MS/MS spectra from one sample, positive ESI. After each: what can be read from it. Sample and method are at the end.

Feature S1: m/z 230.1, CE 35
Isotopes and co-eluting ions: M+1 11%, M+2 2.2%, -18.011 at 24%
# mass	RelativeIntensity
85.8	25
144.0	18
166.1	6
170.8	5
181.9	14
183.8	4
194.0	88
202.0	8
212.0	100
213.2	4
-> Tentative composition C10H16NO5+. The call may need more than this one scan. tR 3796 s.

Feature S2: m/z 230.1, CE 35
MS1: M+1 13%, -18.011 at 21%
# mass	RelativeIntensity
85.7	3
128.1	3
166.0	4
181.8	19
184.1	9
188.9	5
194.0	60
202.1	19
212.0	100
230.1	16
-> Tentative composition C10H16NO5+. The call may need more than this one scan. tR 3841 s.

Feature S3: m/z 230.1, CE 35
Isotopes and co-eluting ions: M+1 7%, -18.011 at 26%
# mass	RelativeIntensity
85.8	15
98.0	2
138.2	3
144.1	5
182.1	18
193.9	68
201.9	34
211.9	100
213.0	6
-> Tentative composition C10H16NO5+. The call may need more than this one scan. tR 3893 s.

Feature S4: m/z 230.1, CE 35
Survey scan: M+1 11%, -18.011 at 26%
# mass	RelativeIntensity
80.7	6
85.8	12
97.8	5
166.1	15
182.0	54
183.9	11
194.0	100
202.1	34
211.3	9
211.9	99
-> Tentative composition C10H16NO5+. The call may need more than this one scan. tR 3944 s.

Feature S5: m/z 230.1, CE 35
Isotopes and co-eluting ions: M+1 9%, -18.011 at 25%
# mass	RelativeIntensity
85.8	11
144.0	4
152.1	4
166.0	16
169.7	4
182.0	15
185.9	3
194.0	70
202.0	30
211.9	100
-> Tentative composition C10H16NO5+. The call may need more than this one scan. tR 3965 s.

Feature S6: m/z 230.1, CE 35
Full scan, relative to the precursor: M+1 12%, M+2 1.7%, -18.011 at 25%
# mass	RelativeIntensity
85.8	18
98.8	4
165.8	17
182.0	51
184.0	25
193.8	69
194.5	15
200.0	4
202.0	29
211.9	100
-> Tentative composition C10H16NO5+. The call may need more than this one scan. tR 4025 s.

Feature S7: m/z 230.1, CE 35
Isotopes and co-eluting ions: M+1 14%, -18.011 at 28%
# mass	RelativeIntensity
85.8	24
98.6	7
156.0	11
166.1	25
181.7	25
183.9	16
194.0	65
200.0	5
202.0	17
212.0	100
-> Tentative composition C10H16NO5+. The call may need more than this one scan. tR 4063 s.

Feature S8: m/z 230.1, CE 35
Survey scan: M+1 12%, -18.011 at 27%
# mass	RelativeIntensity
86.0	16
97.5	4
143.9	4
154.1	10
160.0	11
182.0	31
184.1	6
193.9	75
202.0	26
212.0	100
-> Tentative composition C10H16NO5+. The call may need more than this one scan. tR 4098 s.

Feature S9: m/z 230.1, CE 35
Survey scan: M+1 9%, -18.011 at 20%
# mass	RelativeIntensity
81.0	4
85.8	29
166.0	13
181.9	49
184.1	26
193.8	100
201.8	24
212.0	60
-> Tentative composition C10H16NO5+. The call may need more than this one scan. tR 4180 s.

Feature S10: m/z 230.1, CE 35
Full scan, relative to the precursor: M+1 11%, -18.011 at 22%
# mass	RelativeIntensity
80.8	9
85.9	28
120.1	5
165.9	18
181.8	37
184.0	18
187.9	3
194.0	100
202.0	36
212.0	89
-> Tentative composition C10H16NO5+. The call may need more than this one scan. tR 4218 s.

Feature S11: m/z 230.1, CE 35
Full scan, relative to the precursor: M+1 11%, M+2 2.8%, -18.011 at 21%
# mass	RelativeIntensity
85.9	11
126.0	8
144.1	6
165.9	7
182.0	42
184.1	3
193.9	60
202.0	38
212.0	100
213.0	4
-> Tentative composition C10H16NO5+. The call may need more than this one scan. tR 4247 s.

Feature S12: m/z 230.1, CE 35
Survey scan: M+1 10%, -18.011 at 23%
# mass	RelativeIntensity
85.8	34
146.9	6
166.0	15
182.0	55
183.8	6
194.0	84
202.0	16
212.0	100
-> Tentative composition C10H16NO5+. The call may need more than this one scan. tR 4293 s.

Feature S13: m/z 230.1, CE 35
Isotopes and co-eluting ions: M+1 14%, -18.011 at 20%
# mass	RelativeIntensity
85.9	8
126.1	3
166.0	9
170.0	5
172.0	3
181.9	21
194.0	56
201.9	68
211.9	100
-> Tentative composition C10H16NO5+. The call may need more than this one scan. tR 4329 s.

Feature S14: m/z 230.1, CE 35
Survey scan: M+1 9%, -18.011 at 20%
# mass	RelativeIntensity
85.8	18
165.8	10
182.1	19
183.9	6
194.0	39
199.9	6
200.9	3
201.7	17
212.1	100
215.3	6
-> Tentative composition C10H16NO5+. The call may need more than this one scan. tR 4383 s.

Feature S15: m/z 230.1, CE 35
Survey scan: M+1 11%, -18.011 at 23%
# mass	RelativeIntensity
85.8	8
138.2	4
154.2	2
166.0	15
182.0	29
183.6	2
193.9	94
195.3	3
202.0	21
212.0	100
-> Tentative composition C10H16NO5+. The call may need more than this one scan. tR 4420 s.

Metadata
Source given for the study: Solanum lycopersicum
MS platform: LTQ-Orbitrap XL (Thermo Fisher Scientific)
Sample metadata: tissue: fruit; dev stage: stage 3 fruit; organism: Solanum lycopersicum; isolate: KTP001
Data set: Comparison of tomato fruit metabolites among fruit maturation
